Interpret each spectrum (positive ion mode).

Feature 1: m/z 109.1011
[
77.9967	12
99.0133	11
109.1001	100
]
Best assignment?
Ion formula probably C8H13+. May be an in-source fragment. tR 210 s.

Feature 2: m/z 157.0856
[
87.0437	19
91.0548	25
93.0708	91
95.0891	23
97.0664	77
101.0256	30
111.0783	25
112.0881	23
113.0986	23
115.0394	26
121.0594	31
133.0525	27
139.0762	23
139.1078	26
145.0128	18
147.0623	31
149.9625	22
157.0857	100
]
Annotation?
Ion formula C8H13O3+; adduct and structure open. tR 212 s.

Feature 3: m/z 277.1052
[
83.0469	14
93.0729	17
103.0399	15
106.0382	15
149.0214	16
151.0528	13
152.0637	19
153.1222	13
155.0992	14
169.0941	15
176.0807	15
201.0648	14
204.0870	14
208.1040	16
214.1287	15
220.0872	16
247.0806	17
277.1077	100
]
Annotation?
Ion formula probably C13H18NaO5+. This ion alone may not settle the call. Much of the strong signal is not assigned to this ion. tR 214 s.

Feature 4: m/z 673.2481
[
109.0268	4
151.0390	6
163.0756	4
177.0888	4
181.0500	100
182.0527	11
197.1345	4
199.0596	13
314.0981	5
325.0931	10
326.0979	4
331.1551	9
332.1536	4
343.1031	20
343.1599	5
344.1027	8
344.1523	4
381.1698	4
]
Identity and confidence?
Likely formula C34H40O14 ([M+H]+, ion C34H41O14+). (p = 0.84). tR 215 s.
Annotated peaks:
- 151.0390 = C8H7O3+
- 181.0500 = C9H9O4+
- 197.1345 = C15H17+
- 199.0596 = C9H11O5+
- 325.0931 = C15H17O8+
- 331.1551 = C19H23O5+
- 343.1031 = C15H19O9+
- 343.1599 = C13H27O10+
- 381.1698 = C23H25O5+

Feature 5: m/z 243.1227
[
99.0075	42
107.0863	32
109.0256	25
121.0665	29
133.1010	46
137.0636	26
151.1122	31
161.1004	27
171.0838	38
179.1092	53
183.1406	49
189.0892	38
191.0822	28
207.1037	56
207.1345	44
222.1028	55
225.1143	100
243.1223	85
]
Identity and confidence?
Ion formula probably C12H19O5+. Much of the strong signal is not assigned to this ion. tR 215 s.

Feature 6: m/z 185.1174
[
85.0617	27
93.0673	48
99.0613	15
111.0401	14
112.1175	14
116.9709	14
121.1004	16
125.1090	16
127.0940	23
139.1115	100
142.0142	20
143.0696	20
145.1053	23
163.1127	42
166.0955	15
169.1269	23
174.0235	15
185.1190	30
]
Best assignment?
Ion formula probably C10H17O3+. Much of the strong signal is not assigned to this ion. tR 216 s.

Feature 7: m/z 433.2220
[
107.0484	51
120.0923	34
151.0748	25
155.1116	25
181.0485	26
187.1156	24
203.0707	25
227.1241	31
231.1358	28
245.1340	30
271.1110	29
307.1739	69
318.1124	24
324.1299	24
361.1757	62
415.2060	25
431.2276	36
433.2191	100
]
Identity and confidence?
Ion formula C24H33O7+; adduct and structure open. A better scan would help confirm this. Much of the strong signal is not assigned to this ion. tR 225 s.

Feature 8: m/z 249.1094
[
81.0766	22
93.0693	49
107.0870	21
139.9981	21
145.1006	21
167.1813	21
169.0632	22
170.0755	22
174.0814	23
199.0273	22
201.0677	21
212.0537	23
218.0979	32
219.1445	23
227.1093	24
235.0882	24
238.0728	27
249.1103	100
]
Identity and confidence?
Ion formula C12H18NaO4+; adduct and structure open. This ion alone may not settle the call. Much of the strong signal is not assigned to this ion. tR 228 s.

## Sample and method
Sample origin: Homo sapiens
Acquired on: maXis (Bruker Daltonics maXis series)
Preparation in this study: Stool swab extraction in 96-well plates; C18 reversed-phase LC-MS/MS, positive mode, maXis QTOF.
Run details: material: human stool
Title: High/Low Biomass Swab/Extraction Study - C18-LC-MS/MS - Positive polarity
Keywords: HighBiomass, LowBiomass
